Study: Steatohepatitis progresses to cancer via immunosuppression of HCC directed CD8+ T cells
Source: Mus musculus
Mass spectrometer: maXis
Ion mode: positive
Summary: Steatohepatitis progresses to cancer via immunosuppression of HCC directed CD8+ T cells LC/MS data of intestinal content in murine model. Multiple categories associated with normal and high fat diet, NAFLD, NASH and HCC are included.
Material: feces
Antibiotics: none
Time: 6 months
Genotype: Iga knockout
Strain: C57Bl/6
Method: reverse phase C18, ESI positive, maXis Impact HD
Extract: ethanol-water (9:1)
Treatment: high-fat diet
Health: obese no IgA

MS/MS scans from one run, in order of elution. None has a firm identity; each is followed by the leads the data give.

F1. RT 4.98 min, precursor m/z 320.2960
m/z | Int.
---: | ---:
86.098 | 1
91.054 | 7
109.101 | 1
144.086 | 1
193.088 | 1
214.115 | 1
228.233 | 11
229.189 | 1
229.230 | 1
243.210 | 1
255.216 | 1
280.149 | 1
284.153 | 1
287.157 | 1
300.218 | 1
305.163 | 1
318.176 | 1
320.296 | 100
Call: Ion formula probably C21H38NO+. A better scan would help confirm this.
Peak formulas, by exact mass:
- 91.054: C7H7+
- 109.101: C8H13+
- 228.233: C14H30NO+
- 243.210: C18H27+
- 320.296: C21H38NO+ precursor
Chance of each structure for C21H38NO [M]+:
- benzyl-(2-hydroxydodecyl)-dimethylazanium, CCCCCCCCCCC(O)C[N+](C)(C)Cc1ccccc1, p=0.28
- not listed, p=0.72

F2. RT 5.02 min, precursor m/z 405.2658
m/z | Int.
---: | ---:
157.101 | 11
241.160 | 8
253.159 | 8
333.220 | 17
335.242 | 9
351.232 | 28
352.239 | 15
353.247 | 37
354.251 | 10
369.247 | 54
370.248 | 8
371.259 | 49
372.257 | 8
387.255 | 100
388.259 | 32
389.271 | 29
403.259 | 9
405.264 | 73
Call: C24H37O5+; most likely C24H36O5 as [M+H]+. No structure assigned.

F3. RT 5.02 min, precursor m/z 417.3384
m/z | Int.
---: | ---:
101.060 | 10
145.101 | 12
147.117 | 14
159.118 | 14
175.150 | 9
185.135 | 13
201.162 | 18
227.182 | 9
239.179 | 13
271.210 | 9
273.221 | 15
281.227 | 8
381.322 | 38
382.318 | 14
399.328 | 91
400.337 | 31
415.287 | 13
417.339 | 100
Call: Ion formula C27H45O3+; adduct and structure open.

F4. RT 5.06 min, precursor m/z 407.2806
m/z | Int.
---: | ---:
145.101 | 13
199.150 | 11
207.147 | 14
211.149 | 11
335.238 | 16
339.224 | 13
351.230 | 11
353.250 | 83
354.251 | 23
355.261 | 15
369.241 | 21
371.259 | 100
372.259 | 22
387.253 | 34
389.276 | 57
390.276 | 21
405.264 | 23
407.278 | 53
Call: Tentatively 3-Dehydrocholic acid, CC(CCC(=O)O)C1CCC2C3C(O)CC4CC(=O)CCC4(C)C3CC(O)C12C or a related isomer (C24H38O5, [M+H]+).

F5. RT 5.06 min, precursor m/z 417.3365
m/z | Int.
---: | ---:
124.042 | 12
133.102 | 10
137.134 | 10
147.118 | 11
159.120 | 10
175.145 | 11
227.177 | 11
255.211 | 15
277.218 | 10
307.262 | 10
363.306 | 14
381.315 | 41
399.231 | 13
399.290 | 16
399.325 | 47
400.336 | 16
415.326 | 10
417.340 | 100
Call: Mass differences fit H2O to 399.325, 2 H2O to 381.315. Candidate ion formulas, none certain: C27H45O3+ (score 0.91, explains 51%). Under C27H45O3+: assigned ions: 399.325 C27H43O2+, 381.315 C27H41O+, 363.306 C27H39+, 307.262 C20H35O2+, 277.218 C18H29O2+, 255.211 C19H27+, 133.102 C10H13+. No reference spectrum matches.

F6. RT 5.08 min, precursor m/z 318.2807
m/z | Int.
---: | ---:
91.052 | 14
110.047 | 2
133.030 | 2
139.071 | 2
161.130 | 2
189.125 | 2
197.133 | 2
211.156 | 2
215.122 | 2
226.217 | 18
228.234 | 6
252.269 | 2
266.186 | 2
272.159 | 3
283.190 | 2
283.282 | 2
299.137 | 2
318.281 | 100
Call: Ion formula C21H36NO+; adduct and structure open.

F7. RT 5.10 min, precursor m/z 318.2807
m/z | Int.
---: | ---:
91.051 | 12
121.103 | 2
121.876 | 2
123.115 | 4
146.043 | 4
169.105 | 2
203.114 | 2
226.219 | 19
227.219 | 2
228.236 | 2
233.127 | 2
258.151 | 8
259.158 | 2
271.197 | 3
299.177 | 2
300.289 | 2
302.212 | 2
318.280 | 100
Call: Ion formula probably C21H36NO+.

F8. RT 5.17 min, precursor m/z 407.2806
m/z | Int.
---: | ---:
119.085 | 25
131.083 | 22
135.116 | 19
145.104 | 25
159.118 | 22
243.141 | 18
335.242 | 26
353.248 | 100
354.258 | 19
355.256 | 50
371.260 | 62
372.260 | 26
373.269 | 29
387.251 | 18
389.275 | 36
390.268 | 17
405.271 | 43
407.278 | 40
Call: Ion formula C24H39O5+; adduct and structure open.
